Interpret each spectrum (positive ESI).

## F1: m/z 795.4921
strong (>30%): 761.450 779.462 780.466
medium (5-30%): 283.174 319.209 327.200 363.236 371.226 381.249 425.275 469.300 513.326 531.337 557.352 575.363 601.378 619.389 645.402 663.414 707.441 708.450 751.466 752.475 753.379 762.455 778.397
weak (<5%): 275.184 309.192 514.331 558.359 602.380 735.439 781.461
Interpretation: Best ion formula, uncertain: C36H75O18+. This ion alone may not settle the call. (p = 0.65). Eluted at 4.5 min.
Fragment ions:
  275.184 C14H27O5+
  283.174 C12H27O7+
  327.200 C14H31O8+
  363.236 C18H35O7+
  371.226 C16H35O9+
  381.249 C18H37O8+
  425.275 C20H41O9+
  469.300 C22H45O10+
  513.326 C24H49O11+
  531.337 C24H51O12+
  557.352 C26H53O12+
  575.363 C26H55O13+
  601.378 C28H57O13+ (C8H18O5 lost)
  619.389 C28H59O14+ (C8H16O4 lost)
  645.402 C30H61O14+ (C6H14O4 lost)
  663.414 C30H63O15+ (C6H12O3 lost)
  707.441 C32H67O16+ (C4H8O2 lost)
  735.439 C33H67O17+ (C3H8O lost)
  751.466 C34H71O17+ (C2H4O lost)
  761.450 C35H69O17+ (CH6O lost)
  779.462 C35H71O18+ (CH4 lost)

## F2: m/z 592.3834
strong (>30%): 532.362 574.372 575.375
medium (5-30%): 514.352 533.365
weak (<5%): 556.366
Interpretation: Best ion formula, uncertain: C33H54NO8+. This scan alone may not settle the call. (p = 0.89). Eluted at 4.6 min.
Fragment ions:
  514.352 C31H48NO5+ (C2H6O3 lost)
  532.362 C31H50NO6+ (C2H4O2 lost)
  574.372 C33H52NO7+ (H2O lost)

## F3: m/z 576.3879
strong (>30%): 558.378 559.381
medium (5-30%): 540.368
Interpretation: Best ion formula, uncertain: C33H54NO7+. (p = 0.88). Eluted at 4.6 min.
Fragment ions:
  540.368 C33H50NO5+ (2 H2O lost)
  558.378 C33H52NO6+ (H2O lost)

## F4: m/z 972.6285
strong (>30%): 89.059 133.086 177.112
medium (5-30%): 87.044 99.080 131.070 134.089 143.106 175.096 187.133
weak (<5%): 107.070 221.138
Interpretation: Best ion formula, uncertain: C44H94NO21+. (p = 0.58). Eluted at 4.7 min.
Fragment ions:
  87.044 C4H7O2+
  89.059 C4H9O2+
  99.080 C6H11O+
  107.070 C4H11O3+
  131.070 C6H11O3+
  143.106 C8H15O2+
  175.096 C8H15O4+
  177.112 C8H17O4+
  187.133 C10H19O3+
  221.138 C10H21O5+

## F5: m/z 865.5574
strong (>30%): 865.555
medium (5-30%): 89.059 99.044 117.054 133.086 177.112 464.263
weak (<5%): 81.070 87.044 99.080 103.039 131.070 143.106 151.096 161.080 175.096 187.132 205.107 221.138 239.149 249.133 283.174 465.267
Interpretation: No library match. No confident formula. Fragments with one fitting formula: 117.054 C5H9O3+, 103.039 C4H7O3+, 89.059 C4H9O2+, 87.044 C4H7O2+. Often a marker: 89.059 (polyethylene glycol unit); isomers are possible. Eluted at 4.7 min.

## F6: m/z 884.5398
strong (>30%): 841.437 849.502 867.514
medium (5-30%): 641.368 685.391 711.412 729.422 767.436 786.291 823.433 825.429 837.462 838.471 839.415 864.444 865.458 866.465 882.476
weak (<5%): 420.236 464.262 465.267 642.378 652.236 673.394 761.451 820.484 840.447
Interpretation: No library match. No confident formula. Losses from the precursor: NH3 to 867.514, H2O + NH3 to 849.502. Eluted at 4.8 min.

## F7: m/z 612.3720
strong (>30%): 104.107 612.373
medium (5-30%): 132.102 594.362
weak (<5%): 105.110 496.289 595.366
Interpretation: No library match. Candidate ion formulas, none certain: C32H54NO10+ 0.72. Assuming C32H54NO10+: assigned ions: 594.362 C32H52NO9+, 496.289 C26H42NO8+, 132.102 C6H14NO2+, 104.107 C5H14NO+. Losses from the precursor: H2O to 594.362. Eluted at 4.9 min.

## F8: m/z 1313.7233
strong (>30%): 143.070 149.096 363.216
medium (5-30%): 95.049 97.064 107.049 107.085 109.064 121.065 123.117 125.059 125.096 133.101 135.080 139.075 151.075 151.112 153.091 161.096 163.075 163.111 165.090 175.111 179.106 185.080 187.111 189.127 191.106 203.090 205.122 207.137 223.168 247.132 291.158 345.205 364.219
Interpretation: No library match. No confident formula. Fragments with one fitting formula: 163.111 C11H15O+, 151.112 C10H15O+, 149.096 C10H13O+, 143.070 C7H11O3+, 135.080 C9H11O+, 123.117 C9H15+, 121.065 C8H9O+, 107.085 C8H11+. Eluted at 5.0 min.

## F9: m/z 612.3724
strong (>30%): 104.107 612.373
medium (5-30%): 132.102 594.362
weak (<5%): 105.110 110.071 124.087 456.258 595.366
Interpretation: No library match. Candidate ion formulas, none certain: C31H51N5NaO6+ 0.16. Losses from the precursor: H2O to 594.362. Fragments with one fitting formula: 124.087 C6H10N3+, 104.107 C5H14NO+. Often a marker: 104.107 (choline); isomers are possible. Eluted at 5.0 min.

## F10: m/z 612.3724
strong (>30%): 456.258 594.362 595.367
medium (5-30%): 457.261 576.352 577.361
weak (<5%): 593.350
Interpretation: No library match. No confident formula. Losses from the precursor: H2O to 594.362, 2 H2O to 576.352. Eluted at 5.0 min.

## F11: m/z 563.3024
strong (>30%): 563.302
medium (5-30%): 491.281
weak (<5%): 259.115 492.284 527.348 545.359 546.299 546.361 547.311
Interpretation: C25H48NaO12+; most likely C25H48O12 as [M+Na]+. No structure assigned. This ion alone may not settle the call. (p = 0.89). Eluted at 5.0 min.
Fragment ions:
  259.115 C10H20NaO6+
  491.281 C22H44NaO10+ (C3H4O2 lost)
  563.302 C25H48NaO12+ precursor

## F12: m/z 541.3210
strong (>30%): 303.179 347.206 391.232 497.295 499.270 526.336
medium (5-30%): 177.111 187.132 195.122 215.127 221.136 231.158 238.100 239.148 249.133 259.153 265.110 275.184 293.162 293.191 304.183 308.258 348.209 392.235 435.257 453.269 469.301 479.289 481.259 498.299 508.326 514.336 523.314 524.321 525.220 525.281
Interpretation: C25H49O12+; most likely C25H48O12 as [M+H]+. No structure assigned. This scan alone may not settle the call. (p = 0.89). Eluted at 5.0 min.
Fragment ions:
  177.111 C8H17O4+
  187.132 C10H19O3+
  195.122 C8H19O5+
  215.127 C11H19O4+
  231.158 C12H23O4+
  239.148 C10H23O6+
  249.133 C11H21O6+
  259.153 C13H23O5+
  275.184 C14H27O5+
  293.191 C21H25O+
  303.179 C15H27O6+
  347.206 C17H31O7+ (C8H18O5 lost)
  391.232 C19H35O8+ (C6H14O4 lost)
  435.257 C21H39O9+ (C4H10O3 lost)
  453.269 C21H41O10+ (C4H8O2 lost)
  469.301 C22H45O10+ (C3H4O2 lost)
  497.295 C23H45O11+ (C2H4O lost)

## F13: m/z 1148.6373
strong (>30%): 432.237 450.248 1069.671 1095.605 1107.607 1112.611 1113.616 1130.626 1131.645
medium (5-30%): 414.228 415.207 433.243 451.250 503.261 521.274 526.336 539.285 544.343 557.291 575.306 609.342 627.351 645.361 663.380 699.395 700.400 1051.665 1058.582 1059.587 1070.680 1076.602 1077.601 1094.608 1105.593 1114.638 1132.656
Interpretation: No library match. No confident formula. Losses from the precursor: H2O to 1130.626, 2 H2O to 1112.611, 3 H2O to 1094.608. Eluted at 5.1 min.

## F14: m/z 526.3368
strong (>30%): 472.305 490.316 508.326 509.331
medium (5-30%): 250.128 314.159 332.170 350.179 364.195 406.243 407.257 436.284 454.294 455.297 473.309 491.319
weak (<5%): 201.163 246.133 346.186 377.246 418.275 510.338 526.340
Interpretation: C28H48NO8+; most likely C28H47NO8 as [M+H]+. No structure assigned. Likely class: Steroids and steroid derivatives. (p = 0.77). Eluted at 5.1 min.
Fragment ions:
  201.163 C15H21+
  246.133 C11H20NO5+
  250.128 C10H20NO6+
  314.159 C15H24NO6+
  332.170 C15H26NO7+ (C13H22O lost)
  346.186 C16H28NO7+ (C12H20O lost)
  350.179 C15H28NO8+ (C13H20 lost)
  364.195 C16H30NO8+ (C12H18 lost)
  377.246 C26H33O2+ (C2H15NO6 lost)
  406.243 C19H36NO8+ (C9H12 lost)
  407.257 C27H35O3+ (CH13NO5 lost)
  436.284 C28H38NO3+ (H10O5 lost)
  454.294 C28H40NO4+ (H8O4 lost)
  472.305 C28H42NO5+ (3 H2O lost)
  490.316 C28H44NO6+ (2 H2O lost)
  508.326 C28H46NO7+ (H2O lost)
  526.340 C28H48NO8+ precursor

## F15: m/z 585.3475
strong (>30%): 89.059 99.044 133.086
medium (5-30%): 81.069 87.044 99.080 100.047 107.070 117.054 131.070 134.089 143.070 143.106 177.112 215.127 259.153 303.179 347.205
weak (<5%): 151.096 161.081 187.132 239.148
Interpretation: C27H53O13+; most likely C27H52O13 as [M+H]+. No structure assigned. (p = 0.79). Eluted at 5.1 min.
Fragment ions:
  81.069 C6H9+
  87.044 C4H7O2+
  89.059 C4H9O2+
  99.044 C5H7O2+
  99.080 C6H11O+
  107.070 C4H11O3+
  117.054 C5H9O3+
  131.070 C6H11O3+
  143.070 C7H11O3+
  143.106 C8H15O2+
  151.096 C6H15O4+
  161.081 C7H13O4+
  177.112 C8H17O4+
  187.132 C10H19O3+
  215.127 C11H19O4+
  239.148 C10H23O6+
  259.153 C13H23O5+
  303.179 C15H27O6+
  347.205 C17H31O7+

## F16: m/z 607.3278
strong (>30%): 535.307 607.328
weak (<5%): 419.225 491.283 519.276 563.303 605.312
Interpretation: Best ion formula, uncertain: C27H52NaO13+. This scan alone may not settle the call. (p = 0.61). Eluted at 5.1 min.
Fragment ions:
  535.307 C24H48NaO11+ (C3H4O2 lost)
  607.328 C27H52NaO13+ precursor

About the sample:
Organism: Ostreopsis
Acquired on: LTQ Orbitrap Elite
Extract: PPL solid phase extraction at pH 8
Method: HCD 25 fragmentation
Material: culture supernatant
Data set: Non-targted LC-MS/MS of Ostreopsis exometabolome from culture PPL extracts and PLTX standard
